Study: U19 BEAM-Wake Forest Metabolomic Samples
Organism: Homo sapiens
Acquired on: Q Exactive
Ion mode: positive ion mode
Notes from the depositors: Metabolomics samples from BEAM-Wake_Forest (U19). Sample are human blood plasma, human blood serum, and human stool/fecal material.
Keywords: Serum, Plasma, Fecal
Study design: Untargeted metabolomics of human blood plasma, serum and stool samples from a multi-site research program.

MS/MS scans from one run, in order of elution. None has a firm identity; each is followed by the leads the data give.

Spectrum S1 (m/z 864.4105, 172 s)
72.081:230[C4H10N+] 86.097:710[C5H12N+] 91.888:81 91.890:91 102.055:80[C4H8NO2+] 110.136:73 113.840:81 118.087:136[C5H12NO2+] 120.081:369[C8H10N+] 129.102:121[C6H13N2O+] 157.134:137[C8H17N2O+] 169.061:76[C7H9N2O3+] 173.092:143[C7H13N2O3+] 175.108:143[C7H15N2O3+] 185.129:190[C9H17N2O2+] 201.088:161 205.040:74 223.123:76[C15H15N2+] 235.108:999[C12H15N2O3+] 247.109:78[C13H15N2O3+] 263.103:699[C13H15N2O4+] 264.106:166 376.187:175[C19H26N3O5+] 378.042:85 399.145:85 449.650:79 484.840:86 506.019:82
Result: Likely formula C38H57N9O14 ([M+H]+, ion C38H58N9O14+). Estimated probability 0.74.
Possible structures for C38H57N9O14 [M+H]+ (probability): CC(C)CC(NC(=O)C(Cc1ccccc1)NC(=O)C(N)CC(=O)O)C(=O)NC(C)C(=O)NC(CCC(=O)O)C(=O)NCC(=O)NCC(=O)NCC(=O)NC(C(=O)O)C(C)C (in silico): 17% | something else: 83%

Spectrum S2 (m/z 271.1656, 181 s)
55.055:162[C4H7+] 69.070:71[C5H9+] 83.061:119[C4H7N2+] 83.086:47[C6H11+] 84.044:284[C4H6NO+] 95.086:66[C7H11+] 97.101:163[C7H13+] 101.071:175[C4H9N2O+] 121.065:45[C8H9O+] 123.081:237[C8H11O+] 125.096:310[C8H13O+] 129.066:337[C5H9N2O2+] 130.050:999[C5H8NO3+] 131.054:55 139.076:56[C8H11O2+] 141.092:45[C8H13O2+] 142.123:130[C8H16NO+] 147.077:337[C5H11N2O3+] 149.060:49[C9H9O2+] 151.075:200[C9H11O2+] 167.071:50[C9H11O3+] 169.086:137[C9H13O3+] 185.081:55[C9H13O4+] 187.097:120[C9H15O4+] 219.138:47 249.092:53 254.138:54[C13H20NO4+] 271.166:82[C13H23N2O4+ precursor]
Result: Tentatively the lipid FA 8:1 amide of glutamine (C13H22N2O4, [M+H]+). Estimated probability 0.61.

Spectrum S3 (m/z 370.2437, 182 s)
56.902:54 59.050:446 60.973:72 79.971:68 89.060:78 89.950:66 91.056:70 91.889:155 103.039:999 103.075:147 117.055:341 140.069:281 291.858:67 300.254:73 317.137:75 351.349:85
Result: Candidate ion formulas, none certain: C16H36NO8+, score 0.57. Top candidate: [M+NH4]+ of C16H32O8. Assuming C16H36NO8+: peaks explained: 117.055 C5H9O3+, 103.075 C5H11O2+, 103.039 C4H7O3+, 89.060 C4H9O2+, 59.050 C3H7O+. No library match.

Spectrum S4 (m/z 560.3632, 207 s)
59.050:999[C3H7O+] 87.044:85[C4H7O2+] 89.060:499[C4H9O2+] 101.060:121[C5H9O2+] 103.039:200[C4H7O3+] 103.075:422[C5H11O2+] 117.091:46[C6H13O2+] 133.086:142[C6H13O3+] 133.102:47[C10H13+] 141.019:65[C6H5O4+] 147.102:172[C7H15O3+] 161.117:118[C8H17O3+] 205.144:67[C10H21O4+] 229.773:45 253.195:56[C19H25+] 277.196:66[C21H25+] 295.207:87[C21H27O+] 301.216:79[C20H29O2+] 313.216:152 331.226:192 332.230:63 533.512:47
Result: Likely formula C25H50O12 ([M+NH4]+, ion C25H54NO12+). Class: Carboxylic acids and derivatives. This scan alone may not settle the call. Estimated probability 0.89.
Possible structures for C25H50O12 [M+NH4]+ (probability): COCCOCCOCCOCCOCCOCCOCCOCCOCCOCC(=O)OC(C)(C)C: 37% | CCCCOCCOCCOCCOCCOCCOCCOCCOCCOCCOCC(=O)OC: 5% | something else: 58%

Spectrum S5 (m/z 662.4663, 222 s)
57.034:71[C3H5O+] 59.050:999[C3H7O+] 67.028:53 68.039:62 87.044:70[C4H7O2+] 89.060:728[C4H9O2+] 101.060:219[C5H9O2+] 103.076:577[C5H11O2+] 115.076:69[C6H11O2+] 117.055:60[C5H9O3+] 131.071:102[C6H11O3+] 133.086:210[C6H13O3+] 147.102:369[C7H15O3+] 161.117:118[C8H17O3+] 205.144:79[C10H21O4+] 246.991:58 256.225:65 337.946:66 350.751:55 352.724:57 392.140:65
Result: Ion formula probably C31H68NO13+. Class: Organooxygen compounds. Estimated probability 0.81.
Possible structures for C31H64O13 [M+NH4]+ (probability): CCCCCCOCCOCCOCCOCCOCCOCCOCCOCCOCCOCCOCCOCCOC: 49% | something else: 51%

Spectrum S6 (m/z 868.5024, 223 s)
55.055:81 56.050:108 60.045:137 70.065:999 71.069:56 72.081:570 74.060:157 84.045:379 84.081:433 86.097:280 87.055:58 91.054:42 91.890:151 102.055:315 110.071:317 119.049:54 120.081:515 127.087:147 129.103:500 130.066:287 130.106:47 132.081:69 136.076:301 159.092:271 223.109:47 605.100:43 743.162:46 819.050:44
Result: Low-mass fragments fit 159.092 C10H11N2+, 136.076 C8H10NO+, 132.081 C9H10N+, 130.066 C9H8N+, 129.103 C6H13N2O+, 127.087 C6H11N2O+, 120.081 C8H10N+, 110.071 C5H8N3+, 102.055 C4H8NO2+, 87.055 C3H7N2O+, 86.097 C5H12N+, 84.081 C5H10N+, 84.045 C4H6NO+, 74.060 C3H8NO+, 72.081 C4H10N+, 70.065 C4H8N+, 60.045 C2H6NO+, 56.050 C3H6N+, 55.055 C4H7+. Possible markers: 159.092 (tryptophan immonium), 136.076 (tyrosine immonium), 130.066 (indole methylene). No confident formula. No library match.

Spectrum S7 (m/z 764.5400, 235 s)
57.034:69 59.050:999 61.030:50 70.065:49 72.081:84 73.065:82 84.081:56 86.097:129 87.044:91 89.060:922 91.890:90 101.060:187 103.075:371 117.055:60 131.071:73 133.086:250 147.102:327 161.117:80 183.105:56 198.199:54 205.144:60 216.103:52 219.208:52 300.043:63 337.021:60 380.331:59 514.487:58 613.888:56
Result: Low-mass fragments fit 161.117 C8H17O3+, 147.102 C7H15O3+, 133.086 C6H13O3+, 131.071 C6H11O3+, 117.055 C5H9O3+, 103.075 C5H11O2+, 101.060 C5H9O2+, 89.060 C4H9O2+, 87.044 C4H7O2+, 86.097 C5H12N+, 84.081 C5H10N+, 73.065 C4H9O+, 72.081 C4H10N+, 59.050 C3H7O+. Possible markers: 133.086 (polyethylene glycol unit), 89.060 (polyethylene glycol unit). No confident formula. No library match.

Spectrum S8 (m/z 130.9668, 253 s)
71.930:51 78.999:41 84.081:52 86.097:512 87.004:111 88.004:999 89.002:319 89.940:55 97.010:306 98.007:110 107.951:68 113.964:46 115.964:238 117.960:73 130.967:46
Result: No confident formula. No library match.

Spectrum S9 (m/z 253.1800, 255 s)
69.070:222[C5H9+] 81.070:298[C6H9+] 83.086:174[C6H11+] 90.977:999 93.070:166[C7H9+] 95.086:287[C7H11+] 97.065:117[C6H9O+] 105.070:178[C8H9+] 107.086:176[C8H11+] 109.065:111[C7H9O+] 109.101:222[C8H13+] 111.081:136[C7H11O+] 119.086:121[C9H11+] 121.102:165[C9H13+] 123.080:145[C8H11O+] 123.117:111[C9H15+] 133.102:105[C10H13+] 135.117:190[C10H15+] 137.097:109[C9H13O+] 147.117:256[C11H15+] 149.133:186[C11H17+] 184.889:673 185.889:105 189.164:117[C14H21+] 195.139:148[C12H19O2+] 213.923:169 225.185:288[C14H25O2+] 253.180:407[C15H25O3+ precursor]
Result: Likely formula C15H24O3 ([M+H]+, ion C15H25O3+). Estimated probability 0.81.

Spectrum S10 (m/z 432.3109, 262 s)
59.050:114[C3H7O+] 76.040:319[C2H6NO2+] 81.070:105[C6H9+] 87.044:74[C4H7O2+] 89.060:161 90.977:288 91.890:107 93.070:85[C7H9+] 95.086:81[C7H11+] 105.070:999[C8H9+] 106.073:72 117.055:77[C5H9O3+] 121.065:241[C8H9O+] 121.101:73[C9H13+] 147.117:99[C11H15+] 149.132:81[C11H17+] 158.081:221[C7H12NO3+] 161.133:107[C12H17+] 175.148:134[C13H19+] 177.128:102[C12H17O+] 187.147:74[C14H19+] 189.164:85[C14H21+] 201.164:172[C15H21+] 215.180:115[C16H23+] 321.257:353 339.269:265[C24H35O+] 414.301:549[C26H40NO3+] 415.304:138
Result: Likely Glycoursodeoxycholic acid, CC(CCC(=O)NCC(=O)O)C1CCC2C3C(O)CC4CC(O)CCC4(C)C3CCC12C or a close isomer (C26H43NO5, [M+H-H2O]+). Class: Steroids and steroid derivatives. Estimated probability 0.77.

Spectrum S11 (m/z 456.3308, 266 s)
57.034:59[C3H5O+] 57.070:86[C4H9+] 59.050:999[C3H7O+] 60.081:113[C3H10N+] 64.978:59 81.070:69[C6H9+] 85.028:381[C4H5O2+] 87.044:135[C4H7O2+] 87.863:52 89.060:299 90.977:171 91.889:114 95.086:63[C7H11+] 101.060:82[C5H9O2+] 103.076:287[C5H11O2+] 107.086:54[C8H11+] 109.958:50 112.028:55 121.101:124[C9H13+] 122.105:63 127.961:53 133.086:111 147.102:85[C7H15O3+] 148.915:58 184.890:228 237.082:58 277.215:68 456.332:300[C25H46NO6+ precursor]
Result: Tentatively the lipid CAR 18:2;O2 (C25H45NO6, [M+H]+). Estimated probability 0.67.

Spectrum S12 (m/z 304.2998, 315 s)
58.066:161[C3H8N+] 90.977:196 91.054:504[C7H7+] 92.058:34 208.883:24 212.238:245[C14H30N+] 213.241:24 304.300:999[C21H38N+ precursor]
Result: [M]+ of C21H38N: Benzododecinium, CCCCCCCCCCCC[N+](C)(C)Cc1ccccc1, or an isomer much like it. Class: Benzene and substituted derivatives. This scan alone may not settle the call. Estimated probability 0.92.
Possible structures for C21H38N [M]+ (probability): Benzododecinium, CCCCCCCCCCCC[N+](C)(C)Cc1ccccc1: 92% | something else: 8%

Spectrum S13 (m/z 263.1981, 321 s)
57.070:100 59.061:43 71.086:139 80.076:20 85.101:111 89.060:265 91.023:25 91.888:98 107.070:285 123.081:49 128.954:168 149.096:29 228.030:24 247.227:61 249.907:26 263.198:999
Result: Composition C15H28NaO2+; not identified further. This ion alone may not settle the call.

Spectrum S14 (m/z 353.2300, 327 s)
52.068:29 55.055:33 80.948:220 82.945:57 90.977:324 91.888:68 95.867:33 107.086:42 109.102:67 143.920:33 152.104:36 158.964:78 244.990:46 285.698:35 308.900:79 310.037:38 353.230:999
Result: Composition C18H34NaO5+; not identified further. This ion alone may not settle the call.

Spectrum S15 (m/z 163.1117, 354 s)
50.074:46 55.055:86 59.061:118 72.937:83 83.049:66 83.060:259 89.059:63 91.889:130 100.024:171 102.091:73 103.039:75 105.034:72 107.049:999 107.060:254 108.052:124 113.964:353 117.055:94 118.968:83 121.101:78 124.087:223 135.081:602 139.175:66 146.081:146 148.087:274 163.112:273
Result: Likely formula C11H14O ([M+H]+, ion C11H15O+).

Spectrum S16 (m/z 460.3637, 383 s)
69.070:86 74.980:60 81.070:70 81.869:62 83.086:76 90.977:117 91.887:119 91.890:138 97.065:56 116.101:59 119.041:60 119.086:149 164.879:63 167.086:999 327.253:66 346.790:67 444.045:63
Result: Candidate ion formulas, none certain: C25H50NO6+, score 0.63. Assuming C25H50NO6+: assigned ions: 327.253 C19H35O4+, 167.086 C13H11+, 119.086 C9H11+, 97.065 C6H9O+, 83.086 C6H11+, 81.070 C6H9+, 69.070 C5H9+. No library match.

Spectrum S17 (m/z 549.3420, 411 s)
55.067:56 57.034:58[C3H5O+] 57.070:160[C4H9+] 59.047:45 67.055:87[C5H7+] 70.887:60 81.070:59[C6H9+] 83.086:62[C6H11+] 91.888:111 95.086:127[C7H11+] 97.065:122[C6H9O+] 97.101:68[C7H13+] 131.086:53[C10H11+] 131.094:55 137.096:90[C9H13O+] 141.994:52 161.096:999[C11H13O+] 175.112:315[C12H15O+] 176.116:70 217.963:70 231.174:737[C16H23O+] 232.178:90 273.903:67 339.251:214[C18H36NaO4+] 369.065:72 382.184:747 383.188:112
Result: Ion formula probably C29H50NaO8+. This ion alone may not settle the call. Estimated probability 0.62.

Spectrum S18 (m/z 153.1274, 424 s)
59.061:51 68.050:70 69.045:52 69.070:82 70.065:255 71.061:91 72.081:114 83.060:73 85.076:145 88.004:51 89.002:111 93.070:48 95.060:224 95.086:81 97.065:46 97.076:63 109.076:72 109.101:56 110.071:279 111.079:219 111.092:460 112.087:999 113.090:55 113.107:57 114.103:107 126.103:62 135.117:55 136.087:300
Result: Neutral losses: C3H6 to 111.079. Low-mass fragments fit 135.117 C10H15+, 126.103 C6H12N3+, 114.103 C5H12N3+, 113.107 C6H13N2+, 112.087 C5H10N3+, 111.092 C6H11N2+, 110.071 C5H8N3+, 109.101 C8H13+, 109.076 C6H9N2+, 97.076 C5H9N2+, 95.086 C7H11+, 95.060 C5H7N2+, 85.076 C4H9N2+, 83.060 C4H7N2+, 69.070 C5H9+. Possible markers: 110.071 (histidine immonium). No confident formula. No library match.
